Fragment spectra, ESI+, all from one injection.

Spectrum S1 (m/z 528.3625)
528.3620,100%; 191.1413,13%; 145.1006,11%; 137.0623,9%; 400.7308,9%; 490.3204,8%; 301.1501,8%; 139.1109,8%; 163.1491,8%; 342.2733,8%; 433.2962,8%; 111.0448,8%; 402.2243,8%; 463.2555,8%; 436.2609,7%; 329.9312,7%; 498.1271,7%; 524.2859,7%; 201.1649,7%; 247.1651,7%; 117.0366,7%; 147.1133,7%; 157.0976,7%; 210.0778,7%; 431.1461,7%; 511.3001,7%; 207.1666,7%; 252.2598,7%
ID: Best ion formula, uncertain: C30H51NNaO5+. Another ion of the same compound would help confirm this. Retention time: 8.8 min.

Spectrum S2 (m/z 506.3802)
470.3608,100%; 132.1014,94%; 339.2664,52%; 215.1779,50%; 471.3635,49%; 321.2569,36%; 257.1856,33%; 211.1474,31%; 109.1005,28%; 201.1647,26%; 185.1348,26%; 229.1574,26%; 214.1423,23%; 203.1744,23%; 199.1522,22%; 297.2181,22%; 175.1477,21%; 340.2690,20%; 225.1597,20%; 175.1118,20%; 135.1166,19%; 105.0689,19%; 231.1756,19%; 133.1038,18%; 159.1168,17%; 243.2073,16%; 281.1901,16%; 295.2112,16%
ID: Likely leucinodeoxycholic acid, CC(C)CC(NC(=O)CCC(C)C1CCC2C3CCC4CC(O)CCC4(C)C3CC(O)C12C)C(=O)O or a close isomer (C30H51NO5, [M+H]+). Confidence 0.72. Retention time: 8.9 min.
Annotated peaks: 105.0689 = C8H9+; 109.1005 = C8H13+; 132.1014 = C6H14NO2+; 135.1166 = C10H15+; 159.1168 = C12H15+; 175.1118 = C12H15O+; 175.1477 = C13H19+; 201.1647 = C15H21+; 211.1474 = C16H19+; 214.1423 = C11H20NO3+; 215.1779 = C16H23+; 229.1574 = C16H21O+; 231.1756 = C16H23O+; 243.2073 = C18H27+; 470.3608 = C30H48NO3+ (2 H2O lost)
Ranked candidates for C30H51NO5 [M+H]+: leucinodeoxycholic acid, CC(C)CC(NC(=O)CCC(C)C1CCC2C3CCC4CC(O)CCC4(C)C3CC(O)C12C)C(=O)O (0.72); Ile-DCA, CCC(C)C(NC(=O)CCC(C)C1CCC2C3CCC4CC(O)CCC4(C)C3CC(O)C12C)C(=O)O (0.03); other (0.25)

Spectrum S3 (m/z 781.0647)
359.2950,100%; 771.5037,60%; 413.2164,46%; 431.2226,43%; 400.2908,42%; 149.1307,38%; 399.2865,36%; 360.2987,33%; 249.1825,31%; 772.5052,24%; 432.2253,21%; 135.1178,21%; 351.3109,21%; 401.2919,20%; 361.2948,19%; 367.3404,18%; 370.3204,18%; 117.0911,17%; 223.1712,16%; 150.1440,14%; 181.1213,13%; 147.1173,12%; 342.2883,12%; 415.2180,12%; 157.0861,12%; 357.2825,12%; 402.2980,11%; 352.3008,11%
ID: By mass alone: 135.1178 C10H15+. Formula: undetermined. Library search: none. Retention time: 10.0 min.

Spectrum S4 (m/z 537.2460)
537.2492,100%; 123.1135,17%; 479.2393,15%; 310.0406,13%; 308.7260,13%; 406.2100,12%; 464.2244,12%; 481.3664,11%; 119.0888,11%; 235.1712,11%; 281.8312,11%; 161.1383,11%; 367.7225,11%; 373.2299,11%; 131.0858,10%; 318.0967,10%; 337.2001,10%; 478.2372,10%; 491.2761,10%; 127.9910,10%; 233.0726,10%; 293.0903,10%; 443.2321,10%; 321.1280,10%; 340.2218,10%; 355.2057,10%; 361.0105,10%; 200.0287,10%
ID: Best ion formula, uncertain: C32H33N4O4+. A better scan would help confirm this. Retention time: 10.5 min.

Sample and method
The study covers: Homo sapiens, Rattus norvegicus
MS platform: maXis
Preparation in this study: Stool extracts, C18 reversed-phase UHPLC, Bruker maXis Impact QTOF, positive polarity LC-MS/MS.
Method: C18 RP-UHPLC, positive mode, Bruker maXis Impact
Material: stool
Study: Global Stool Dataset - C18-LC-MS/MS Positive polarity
